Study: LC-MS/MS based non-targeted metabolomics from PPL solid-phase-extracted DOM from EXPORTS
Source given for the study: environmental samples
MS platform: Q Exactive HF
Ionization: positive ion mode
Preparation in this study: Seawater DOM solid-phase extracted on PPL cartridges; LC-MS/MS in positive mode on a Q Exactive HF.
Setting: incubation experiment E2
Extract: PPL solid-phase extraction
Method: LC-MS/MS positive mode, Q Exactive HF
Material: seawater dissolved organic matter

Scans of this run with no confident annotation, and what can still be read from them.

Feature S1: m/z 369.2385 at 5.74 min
# HIGH, > 25 %
114.0916 [C6H12NO+], 242.1750 [C13H24NO3+]
# MID, 5–25 %
69.0705 [C5H9+], 96.0812 [C6H10N+], 129.0912 [C7H13O2+], 146.1176 [C7H16NO2+]
# LOW, ≤ 5 %
97.0652, 228.1591, 241.1910
ID: Ion formula probably C19H33N2O5+. (p = 0.80)

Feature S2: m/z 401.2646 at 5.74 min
# HIGH, > 25 %
114.0916 [C6H12NO+], 242.1750 [C13H24NO3+]
# MID, 5–25 %
69.0705 [C5H9+], 111.0444 [C6H7O2+], 129.0912 [C7H13O2+], 146.1176 [C7H16NO2+], 259.2015 [C13H27N2O3+]
# LOW, ≤ 5 %
96.0813 [C6H10N+], 97.0653, 115.0756, 223.1440, 241.1913 [C13H25N2O2+], 369.2384 [C19H33N2O5+ (loss of CH4O)], 401.2643 [precursor]
ID: Tentatively COC(=O)CCCCCNC(=O)CCCCC(=O)NCCCCCC(=O)OC or a related isomer (C20H36N2O6, [M+H]+). Class: Fatty Acyls. (p = 0.52)

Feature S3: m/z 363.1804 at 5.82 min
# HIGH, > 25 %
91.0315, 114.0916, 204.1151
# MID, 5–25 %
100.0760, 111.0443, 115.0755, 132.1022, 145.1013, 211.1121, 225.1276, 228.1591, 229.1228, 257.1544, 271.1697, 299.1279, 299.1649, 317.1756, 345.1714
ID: Ion formula probably C20H27O6+. Some main peaks are unassigned, so the spectrum may be mixed.

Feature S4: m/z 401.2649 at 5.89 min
# HIGH, > 25 %
74.0970 [C4H12N+], 96.0812 [C6H10N+], 114.0916 [C6H12NO+], 129.0911 [C7H13O2+], 206.1176 [C12H16NO2+], 224.1282 [C12H18NO3+], 256.1545 [C13H22NO4+]
# MID, 5–25 %
69.0705 [C5H9+], 97.0651 [C6H9O+], 146.1175 [C7H16NO2+], 178.1230 [C11H16NO+], 228.1597 [C12H22NO3+], 242.1747, 401.2650 [precursor]
# LOW, ≤ 5 %
111.0442, 133.1013, 180.1391 [C11H18NO+], 183.1623
ID: Tentatively COC(=O)CCCCCNC(=O)CCCCC(=O)NCCCCCC(=O)OC (C20H36N2O6, [M+H]+). Class: Fatty Acyls. (p = 0.60).
Structure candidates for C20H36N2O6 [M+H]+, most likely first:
- COC(=O)CCCCCNC(=O)CCCCC(=O)NCCCCCC(=O)OC, p=0.60
- none of these, p=0.40

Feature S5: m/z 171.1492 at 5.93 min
# HIGH, > 25 %
72.0450 [C3H6NO+ (loss of C6H13N)], 83.0861 [C6H11+ (loss of C3H8N2O)], 89.0715 [C3H9N2O+ (loss of C6H10)], 148.9772, 171.1492 [precursor]
# MID, 5–25 %
55.0549 [C4H7+], 89.9402, 107.9504, 125.9611, 130.9667, 143.0857, 156.0933
# LOW, ≤ 5 %
83.0493, 97.0653, 111.0446, 128.0620, 129.0695, 147.9449
ID: Tentatively 3-Cyclohexyl-1,1-dimethylurea, CN(C)C(=O)NC1CCCCC1 (C9H18N2O, [M+H]+). (p = 0.55).
Structure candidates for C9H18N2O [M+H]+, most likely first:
- 3-Cyclohexyl-1,1-dimethylurea, CN(C)C(=O)NC1CCCCC1, p=0.55
- none of these, p=0.45

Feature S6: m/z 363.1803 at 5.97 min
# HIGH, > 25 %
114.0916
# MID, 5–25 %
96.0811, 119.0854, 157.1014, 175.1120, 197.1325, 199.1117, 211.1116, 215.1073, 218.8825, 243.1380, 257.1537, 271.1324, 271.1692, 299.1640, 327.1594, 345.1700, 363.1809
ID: C20H27O6+; most likely C20H26O6 as [M+H]+. No structure assigned. Some main peaks are unassigned, so the spectrum may be mixed.

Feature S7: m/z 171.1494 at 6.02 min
# HIGH, > 25 %
72.0451 [C3H6NO+ (loss of C6H13N)], 89.0715 [C3H9N2O+ (loss of C6H10)], 148.9772, 171.1492 [precursor]
# MID, 5–25 %
55.0550 [C4H7+], 83.0861 [C6H11+ (loss of C3H8N2O)], 89.9404, 107.9510, 125.9611, 130.9666, 143.0855, 156.0934
# LOW, ≤ 5 %
97.0080, 100.1121, 128.0625, 129.0699, 147.9451
ID: Tentatively 3-Cyclohexyl-1,1-dimethylurea, CN(C)C(=O)NC1CCCCC1 (C9H18N2O, [M+H]+). (p = 0.55).
Structure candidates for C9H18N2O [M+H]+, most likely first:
- 3-Cyclohexyl-1,1-dimethylurea, CN(C)C(=O)NC1CCCCC1, p=0.55
- none of these, p=0.45

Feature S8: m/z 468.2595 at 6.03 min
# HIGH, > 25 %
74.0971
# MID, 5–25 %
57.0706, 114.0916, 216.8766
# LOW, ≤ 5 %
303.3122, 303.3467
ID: By mass alone: 114.0916 C6H12NO+, 74.0971 C4H12N+. Tentative formulas, best first: C24H38NO8+ (42% of fragment height).
